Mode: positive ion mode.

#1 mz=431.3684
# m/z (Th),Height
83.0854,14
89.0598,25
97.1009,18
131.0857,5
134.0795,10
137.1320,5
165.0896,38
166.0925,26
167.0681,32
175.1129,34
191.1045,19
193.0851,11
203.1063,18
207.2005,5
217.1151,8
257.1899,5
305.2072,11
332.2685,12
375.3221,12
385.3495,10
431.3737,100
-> Low-mass fragments fit 137.1320 C10H17+, 131.0857 C10H11+, 97.1009 C7H13+, 89.0598 C4H9O2+, 83.0854 C6H11+. Possible markers: 89.0598 (polyethylene glycol unit). RT 339 s.

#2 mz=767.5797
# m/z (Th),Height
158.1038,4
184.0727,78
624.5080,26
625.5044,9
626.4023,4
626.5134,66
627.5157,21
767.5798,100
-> Tentative composition C44H81NO7P+. What was isolated is the M+1 isotope of that ion. Estimated probability 0.52. RT 373 s.

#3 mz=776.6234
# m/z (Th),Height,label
146.9809,3,
184.0719,44,C5H15NO4P+
385.2678,2,
614.5654,8,C37H77NO3P+
635.5339,26,C36H76O6P+
636.5429,6,
776.6161,100,precursor
-> Ion C43H87NO8P+, likely [M+H]+ of C43H86NO8P; structure open. Likely class: Glycerophospholipids. Estimated probability 0.82. RT 388 s.
Possible structures for C43H86NO8P [M+H]+ (probability): CCCCCCCCCCCCCCCCCC(=O)OC(COP(=O)([O-])OCC[N+](C)(C)C)OC(=O)CCCCCCCCCCCCCCCCC 12%; other 88%

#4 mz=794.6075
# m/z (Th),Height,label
84.0895,2,
184.0742,21,C5H15NO4P+
185.0756,8,
312.2401,3,
651.5328,17,
652.5386,16,
653.5408,100,
654.5403,6,C35H77NO7P+
-> Likely the lipid PC O-38:5 (C46H84NO7P, [M+H]+). A better scan would help confirm this. Estimated probability 0.77. RT 389 s.

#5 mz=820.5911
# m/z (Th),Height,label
86.0948,22,
119.0869,7,
124.9970,11,
184.0735,100,C5H15NO4P+
185.0773,7,
266.2591,4,
458.2442,3,
729.4490,11,
770.5399,2,
820.5822,75,precursor
-> Tentative composition C47H83NO8P+. Likely class: Glycerophospholipids. A better scan would help confirm this. Estimated probability 0.85. RT 351 s.

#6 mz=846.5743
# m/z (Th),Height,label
86.0972,1,
143.9361,3,
184.0720,27,C5H15NO4P+
209.0019,2,
661.5131,3,
754.5584,1,
800.5243,1,
839.5689,1,
846.5646,100,precursor
-> A weak lead: PC 40:8;O, C48H80NO9P, [M+H]+. Estimated probability 0.70. RT 345 s.

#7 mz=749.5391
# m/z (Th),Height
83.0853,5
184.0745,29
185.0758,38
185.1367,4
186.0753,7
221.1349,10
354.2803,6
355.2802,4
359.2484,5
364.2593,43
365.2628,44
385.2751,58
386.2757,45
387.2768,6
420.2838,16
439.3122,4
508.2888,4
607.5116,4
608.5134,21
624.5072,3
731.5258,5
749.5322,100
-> Mass differences fit C2H8NO4P to 608.5134. Low-mass fragments fit 83.0853 C6H11+. RT 382 s.

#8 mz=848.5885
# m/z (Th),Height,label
127.0382,3,C6H7O3+
184.0734,27,C5H15NO4P+
354.3183,5,
355.0633,5,
571.4683,5,C37H63O4+
784.4877,6,
843.5675,16,
848.5792,100,precursor
-> Ion C48H83NO9P+, likely [M+H]+ of C48H82NO9P; structure open. Estimated probability 0.79. RT 358 s.

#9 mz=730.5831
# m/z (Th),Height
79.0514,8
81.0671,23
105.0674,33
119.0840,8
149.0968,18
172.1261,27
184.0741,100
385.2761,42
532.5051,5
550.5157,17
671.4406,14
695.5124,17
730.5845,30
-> Tentative composition C41H81NO7P+. RT 380 s.

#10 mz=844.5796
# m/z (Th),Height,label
184.0728,100,C5H15NO4P+
191.1832,70,
207.9987,80,
637.5180,17,
659.4988,86,
700.4891,51,C38H71NO8P+
785.4705,30,
787.5089,31,C42H76O11P+ loss of C3H7N
840.1238,17,
-> Tentative composition C45H83NO11P+. A better scan would help confirm this. Estimated probability 0.86. RT 347 s.

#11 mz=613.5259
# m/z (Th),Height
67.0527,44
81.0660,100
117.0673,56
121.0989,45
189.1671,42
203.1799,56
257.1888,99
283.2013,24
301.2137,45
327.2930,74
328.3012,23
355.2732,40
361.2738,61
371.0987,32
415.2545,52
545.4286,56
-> Tentative composition C40H69O4+. A better scan would help confirm this. RT 346 s.

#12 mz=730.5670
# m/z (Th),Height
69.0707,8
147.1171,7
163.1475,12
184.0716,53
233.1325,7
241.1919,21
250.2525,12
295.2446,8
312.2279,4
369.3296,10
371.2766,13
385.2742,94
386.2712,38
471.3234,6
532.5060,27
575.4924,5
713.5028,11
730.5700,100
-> Low-mass fragments fit 163.1475 C12H19+, 147.1171 C11H15+, 69.0707 C5H9+. RT 383 s.

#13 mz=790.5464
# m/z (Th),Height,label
86.0942,7,
89.0579,5,
104.1070,3,C5H14NO+
184.0730,35,C5H15NO4P+
265.2543,2,
601.5165,12,C39H69O4+
742.4804,3,C43H69NO7P+ loss of C2H8O
790.5377,100,precursor
-> Tentative composition C45H77NO8P+. Likely class: Glycerophospholipids. Estimated probability 0.82. RT 344 s.

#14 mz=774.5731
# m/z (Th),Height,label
184.0729,19,C5H15NO4P+
201.1135,7,C13H15NO+•
441.3182,6,C25H45O6+
496.4002,2,C29H54NO5+
569.4730,1,
774.5616,100,precursor
-> A weak lead: PC 34:2;O, C42H80NO9P, [M+H]+. Estimated probability 0.67. RT 330 s.

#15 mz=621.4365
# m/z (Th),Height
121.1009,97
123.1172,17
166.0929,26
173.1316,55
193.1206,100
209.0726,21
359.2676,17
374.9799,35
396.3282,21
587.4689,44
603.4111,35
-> Low-mass fragments fit 123.1172 C9H15+, 121.1009 C9H13+. RT 334 s.

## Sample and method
MS platform: 6560 Q-TOF LC/MS
Study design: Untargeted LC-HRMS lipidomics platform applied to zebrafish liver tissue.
Run type: pooled QC
Data set: Lipidomics of zebrafish liver tissues
